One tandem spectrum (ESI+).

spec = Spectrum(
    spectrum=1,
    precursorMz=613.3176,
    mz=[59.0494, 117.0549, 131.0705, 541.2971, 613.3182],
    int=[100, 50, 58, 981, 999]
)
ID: Small ions: 131.0705 C6H11O3+, 117.0549 C5H9O3+, 59.0494 C3H7O+. Formula candidates: C26H49N2O14+, score 0.30; C38H45O7+, score 0.09. Eluted at 1069 s.

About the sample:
Acquired on: Q Exactive HF
Study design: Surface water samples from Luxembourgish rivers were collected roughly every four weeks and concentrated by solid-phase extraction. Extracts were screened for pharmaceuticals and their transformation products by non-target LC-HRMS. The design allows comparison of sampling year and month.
Material: river surface water
Extract: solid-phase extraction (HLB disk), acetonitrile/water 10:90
Setting: river, Luxembourg monitoring
Method: LC-HRMS Q Exactive HF, positive mode
Data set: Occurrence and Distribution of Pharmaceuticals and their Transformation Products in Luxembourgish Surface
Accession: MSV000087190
